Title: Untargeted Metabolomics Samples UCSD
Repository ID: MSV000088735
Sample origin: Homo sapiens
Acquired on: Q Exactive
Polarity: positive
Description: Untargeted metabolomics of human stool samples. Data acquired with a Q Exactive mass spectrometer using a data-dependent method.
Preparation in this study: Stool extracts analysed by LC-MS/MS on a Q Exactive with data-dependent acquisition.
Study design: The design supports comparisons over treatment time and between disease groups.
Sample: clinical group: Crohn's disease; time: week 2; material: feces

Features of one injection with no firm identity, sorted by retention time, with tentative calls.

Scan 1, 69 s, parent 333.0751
[61.941 5]
[85.028 6] = C4H5O2+
[92.083 5]
[122.864 7]
[141.012 78] = C5H5N2OS+
[142.980 7] = C5H3O3S+
[156.985 6]
[159.092 15] = C10H11N2+
[169.007 100] = C6H5N2O2S+
[201.033 60] = C7H9N2O3S+ (piece *n1cc(CC(=O)OC)c(=O)[nH]c1=S)
[218.970 11] = C5H3N2O6S+
[297.697 6]
[317.113 9]
Annotation: Likely COC(=O)Cc1cn(C2OC(CO)C(O)C2O)c(=S)[nH]c1=O (C12H16N2O7S, [M+H]+). Class: Pyrimidine nucleosides. (p = 0.72).
Structure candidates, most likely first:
COC(=O)Cc1cn(C2OC(CO)C(O)C2O)c(=S)[nH]c1=O as [M+H]+ (72%)
COC(=O)CSc1[nH]c(=O)cc[n+]1C1OC(CO)C(O)C1O as [M+H]+ (4%)
other (24%)

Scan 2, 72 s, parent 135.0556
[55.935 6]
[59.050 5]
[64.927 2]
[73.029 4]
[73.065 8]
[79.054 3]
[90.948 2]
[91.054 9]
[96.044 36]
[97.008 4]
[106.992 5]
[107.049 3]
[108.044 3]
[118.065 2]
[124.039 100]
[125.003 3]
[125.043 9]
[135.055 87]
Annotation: Tentative composition C7H7N2O+.

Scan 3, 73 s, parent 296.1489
[60.081 8] = C3H10N+
[84.044 8] = C4H6NO+
[85.028 100] = C4H5O2+
[86.032 6]
[86.096 7] = C5H12N+
[87.044 3]
[102.055 4]
[107.049 8] = C7H7O+
[120.081 20] = C8H10N+
[121.084 4]
[166.086 14] = C9H12NO2+
[167.090 5]
[223.029 4]
[231.113 7]
[232.116 7]
[237.076 8] = C12H13O5+
[277.118 4]
[296.149 43] = precursor
Annotation: C15H22NO5+; most likely C15H21NO5 as [M+H]+. No structure assigned. (p = 0.73).
Structure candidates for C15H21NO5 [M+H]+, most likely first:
4-hydroxyphenylacetoylcarnitine, C[N+](C)(C)CC(CC(=O)[O-])OC(=O)Cc1ccc(O)cc1 (25%)
C[N+](C)(C)CC(CC(=O)[O-])OC(=O)Cc1cccc(O)c1 (in silico) (3%)
other (72%)

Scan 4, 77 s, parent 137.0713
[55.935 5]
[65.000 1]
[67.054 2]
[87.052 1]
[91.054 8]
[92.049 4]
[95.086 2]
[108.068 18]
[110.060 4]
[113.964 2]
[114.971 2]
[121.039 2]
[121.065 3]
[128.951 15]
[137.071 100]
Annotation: Tentative composition C7H9N2O+.

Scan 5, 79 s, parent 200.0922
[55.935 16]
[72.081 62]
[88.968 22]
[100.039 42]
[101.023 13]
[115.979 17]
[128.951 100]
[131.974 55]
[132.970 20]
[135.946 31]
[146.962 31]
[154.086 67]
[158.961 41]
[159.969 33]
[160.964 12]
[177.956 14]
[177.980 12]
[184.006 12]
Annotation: Tentative composition C9H14NO4+. A better scan would help confirm this. Much of the strong signal is not assigned to this ion.

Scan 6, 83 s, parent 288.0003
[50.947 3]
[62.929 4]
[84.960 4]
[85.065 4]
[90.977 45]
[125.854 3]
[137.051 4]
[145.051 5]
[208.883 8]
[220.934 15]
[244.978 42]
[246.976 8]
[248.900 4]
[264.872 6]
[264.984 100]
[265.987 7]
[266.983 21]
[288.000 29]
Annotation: Likely inorganic or metal-containing ion. (p = 0.65)

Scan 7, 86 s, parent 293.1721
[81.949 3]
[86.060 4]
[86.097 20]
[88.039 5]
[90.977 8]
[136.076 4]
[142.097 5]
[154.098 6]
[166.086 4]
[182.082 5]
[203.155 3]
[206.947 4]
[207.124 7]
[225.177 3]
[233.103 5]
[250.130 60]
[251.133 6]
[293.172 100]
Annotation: Fragments with one fitting formula: 154.098 C7H12N3O+, 142.097 C6H12N3O+, 88.039 C3H6NO2+, 86.097 C5H12N+, 86.060 C4H8NO+. Tentative formulas, best first: C13H21N6O2+, score 0.27. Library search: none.

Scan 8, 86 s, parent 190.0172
[57.070 5]
[58.995 5] = C2H3S+
[59.050 21] = C3H7O+
[103.956 6]
[105.963 85]
[111.985 10] = C4H2NOS+
[121.966 26]
[123.965 5]
[129.996 71] = C4H4NO2S+
[130.999 4]
[144.012 100] = C5H6NO2S+
[145.015 4]
[149.953 28]
[151.029 6]
[166.981 8]
[166.988 5]
[167.963 11]
[190.017 38] = precursor
Annotation: C6H8NO4S+; most likely C6H7NO4S as [M+H]+. No structure assigned. A better scan would help confirm this. (p = 0.87).
Structure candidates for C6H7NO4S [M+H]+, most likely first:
COC(=O)C1=NC(C(=O)O)CS1 (in silico) (11%)
Lanthionine ketimine, O=C(O)C1=NC(C(=O)O)CSC1 (8%)
O=C(O)CC1N=C(C(=O)O)CS1 (7%)
other (74%)

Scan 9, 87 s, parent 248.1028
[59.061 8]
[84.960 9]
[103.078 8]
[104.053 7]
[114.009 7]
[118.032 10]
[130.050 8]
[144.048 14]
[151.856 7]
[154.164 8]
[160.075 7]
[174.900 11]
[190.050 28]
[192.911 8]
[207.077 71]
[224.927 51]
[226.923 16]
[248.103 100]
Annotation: Fragments with one fitting formula: 59.061 C2H7N2+. Formula: undetermined. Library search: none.

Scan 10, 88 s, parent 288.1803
[60.081 18]
[85.028 15] = C4H5O2+
[85.065 100] = C5H9O+
[90.977 75]
[91.891 14]
[145.086 7] = C7H13O3+
[151.075 7] = C9H11O2+
[208.883 6]
[216.125 5]
[220.935 21]
[223.785 5]
[229.107 14] = C11H17O5+
[237.908 14]
[248.900 10]
[260.315 6]
[264.873 7]
[264.985 9]
[288.181 84] = precursor
Annotation: Tentative composition C14H26NO5+. The call may need more than this one scan. (p = 0.66)

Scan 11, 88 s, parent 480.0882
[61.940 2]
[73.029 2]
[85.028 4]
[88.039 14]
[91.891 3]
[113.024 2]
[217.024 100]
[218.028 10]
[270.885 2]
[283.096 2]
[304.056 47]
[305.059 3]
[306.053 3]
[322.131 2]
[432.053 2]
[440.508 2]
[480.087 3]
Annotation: Neutral losses: C6H8O6 to 304.056. Fragments with one fitting formula: 88.039 C3H6NO2+. Tentative formulas, best first: C19H18N3O12+, score 0.20. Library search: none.

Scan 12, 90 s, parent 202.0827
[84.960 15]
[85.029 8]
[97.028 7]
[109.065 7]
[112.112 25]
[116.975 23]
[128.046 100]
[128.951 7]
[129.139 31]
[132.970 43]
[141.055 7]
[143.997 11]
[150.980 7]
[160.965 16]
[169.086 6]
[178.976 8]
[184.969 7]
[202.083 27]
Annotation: Fragments with one fitting formula: 141.055 C7H9O3+, 109.065 C7H9O+, 97.028 C5H5O2+, 85.029 C4H5O2+. Formula: undetermined. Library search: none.

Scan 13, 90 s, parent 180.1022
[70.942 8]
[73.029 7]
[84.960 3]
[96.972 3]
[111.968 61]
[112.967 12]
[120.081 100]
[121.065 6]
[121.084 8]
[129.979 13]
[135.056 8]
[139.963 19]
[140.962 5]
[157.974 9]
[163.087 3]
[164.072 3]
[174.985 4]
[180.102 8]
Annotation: Methyl l-phenylalaninate, COC(=O)C(N)Cc1ccccc1; C10H13NO2, [M+H]+. No standard was run. Much of the strong signal is not assigned to this ion.

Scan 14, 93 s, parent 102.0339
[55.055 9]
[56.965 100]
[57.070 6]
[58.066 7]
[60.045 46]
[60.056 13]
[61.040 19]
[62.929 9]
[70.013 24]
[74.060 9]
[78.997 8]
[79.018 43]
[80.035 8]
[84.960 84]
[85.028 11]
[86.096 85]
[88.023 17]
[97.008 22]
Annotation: Formula: undetermined. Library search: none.

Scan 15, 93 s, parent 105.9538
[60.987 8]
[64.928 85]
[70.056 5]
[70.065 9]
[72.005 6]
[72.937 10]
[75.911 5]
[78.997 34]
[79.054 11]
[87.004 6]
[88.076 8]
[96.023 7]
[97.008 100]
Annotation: Formula: undetermined. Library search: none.
